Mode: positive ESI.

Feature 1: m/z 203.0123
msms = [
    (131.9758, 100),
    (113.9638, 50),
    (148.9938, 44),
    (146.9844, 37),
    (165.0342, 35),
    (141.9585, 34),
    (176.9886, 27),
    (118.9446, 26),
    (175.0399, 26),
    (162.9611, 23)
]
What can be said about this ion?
Unknown. Retention 17.7 min.

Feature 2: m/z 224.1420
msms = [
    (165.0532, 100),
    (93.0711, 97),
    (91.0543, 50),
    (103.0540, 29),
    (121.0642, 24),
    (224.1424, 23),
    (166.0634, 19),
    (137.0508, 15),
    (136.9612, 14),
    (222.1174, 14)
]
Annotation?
Small ions: 93.0711 C7H9+. Retention 18.4 min.

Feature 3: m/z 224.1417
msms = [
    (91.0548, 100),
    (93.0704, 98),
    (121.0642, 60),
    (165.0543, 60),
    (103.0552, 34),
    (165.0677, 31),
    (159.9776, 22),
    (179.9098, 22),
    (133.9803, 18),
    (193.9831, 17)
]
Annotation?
Candidate ion formulas, none certain: C11H18N3O2+ (57% of fragment height). Precursor loses C3H9N to 165.0677. Retention 18.1 min.

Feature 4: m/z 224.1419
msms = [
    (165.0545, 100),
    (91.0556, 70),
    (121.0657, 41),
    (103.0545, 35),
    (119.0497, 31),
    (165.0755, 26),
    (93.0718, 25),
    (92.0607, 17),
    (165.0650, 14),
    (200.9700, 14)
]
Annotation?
Candidate ion formulas, none certain: C11H18N3O2+ (57% of fragment height). Precursor loses C3H9N to 165.0650. Small ions: 93.0718 C7H9+. Retention 18.1 min.

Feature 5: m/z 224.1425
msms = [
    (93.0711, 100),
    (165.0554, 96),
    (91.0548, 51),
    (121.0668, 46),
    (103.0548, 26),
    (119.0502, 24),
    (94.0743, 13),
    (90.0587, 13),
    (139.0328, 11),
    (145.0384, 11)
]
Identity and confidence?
Candidate ion formulas, none certain: C11H18N3O2+ (57% of fragment height). Small ions: 93.0711 C7H9+. Retention 17.9 min.

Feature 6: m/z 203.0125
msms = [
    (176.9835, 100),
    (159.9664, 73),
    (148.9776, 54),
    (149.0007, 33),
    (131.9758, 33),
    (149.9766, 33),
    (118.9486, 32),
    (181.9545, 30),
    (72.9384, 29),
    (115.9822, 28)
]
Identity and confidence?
Precursor loses 3 H2O to 148.9776. Retention 17.6 min.

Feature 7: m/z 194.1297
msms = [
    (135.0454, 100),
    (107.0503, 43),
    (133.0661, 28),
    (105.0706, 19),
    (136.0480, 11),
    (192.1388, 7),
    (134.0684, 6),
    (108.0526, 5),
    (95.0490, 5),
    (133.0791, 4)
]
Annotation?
Tentative composition C10H16N3O+. A better scan would help confirm this. Retention 16.9 min.

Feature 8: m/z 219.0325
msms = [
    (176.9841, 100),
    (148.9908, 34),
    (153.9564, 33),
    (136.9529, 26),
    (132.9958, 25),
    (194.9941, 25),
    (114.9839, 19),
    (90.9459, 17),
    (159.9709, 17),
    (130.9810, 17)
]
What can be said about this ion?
Reads as iron adduct ion (FeC7H15O4+). Retention 17.4 min.

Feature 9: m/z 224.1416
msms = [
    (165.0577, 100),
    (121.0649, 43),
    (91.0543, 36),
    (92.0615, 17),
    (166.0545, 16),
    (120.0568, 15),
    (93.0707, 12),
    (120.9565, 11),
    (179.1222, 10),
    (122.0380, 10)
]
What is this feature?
Small ions: 93.0707 C7H9+. Retention 17.8 min.

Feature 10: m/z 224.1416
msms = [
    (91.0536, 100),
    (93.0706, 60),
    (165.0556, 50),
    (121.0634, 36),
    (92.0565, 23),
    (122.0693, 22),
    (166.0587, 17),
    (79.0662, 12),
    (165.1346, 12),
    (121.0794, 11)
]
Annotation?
Small ions: 93.0706 C7H9+. Retention 18.6 min.

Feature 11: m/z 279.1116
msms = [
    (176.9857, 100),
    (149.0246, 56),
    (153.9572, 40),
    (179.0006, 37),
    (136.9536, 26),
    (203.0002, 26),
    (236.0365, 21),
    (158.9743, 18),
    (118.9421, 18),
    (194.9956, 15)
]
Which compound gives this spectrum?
Likely metal adduct ion. Retention 17.5 min.

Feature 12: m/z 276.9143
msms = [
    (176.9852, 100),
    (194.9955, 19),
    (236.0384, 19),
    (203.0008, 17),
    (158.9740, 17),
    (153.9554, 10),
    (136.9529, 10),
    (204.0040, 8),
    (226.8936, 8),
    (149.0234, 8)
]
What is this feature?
Reads as iron adduct ion (FeC6H5O7S+). A better scan would help confirm this. Retention 17.3 min.

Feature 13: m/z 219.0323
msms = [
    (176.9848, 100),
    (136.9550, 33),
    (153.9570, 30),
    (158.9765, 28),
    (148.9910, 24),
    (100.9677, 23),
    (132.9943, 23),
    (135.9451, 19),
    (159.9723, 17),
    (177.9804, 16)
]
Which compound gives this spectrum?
Likely inorganic or metal-containing ion. Retention 17.7 min.

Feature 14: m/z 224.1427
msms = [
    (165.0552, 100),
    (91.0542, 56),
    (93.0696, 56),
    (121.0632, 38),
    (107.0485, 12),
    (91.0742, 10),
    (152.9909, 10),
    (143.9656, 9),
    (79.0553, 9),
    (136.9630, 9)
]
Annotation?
Small ions: 91.0742 C4H11O2+, 79.0553 C6H7+. Retention 18.3 min.

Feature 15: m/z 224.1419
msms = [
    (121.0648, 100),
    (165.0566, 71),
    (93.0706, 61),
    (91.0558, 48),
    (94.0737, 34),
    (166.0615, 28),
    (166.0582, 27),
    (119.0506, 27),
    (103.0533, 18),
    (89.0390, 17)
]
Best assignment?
Small ions: 93.0706 C7H9+. Retention 18.0 min.
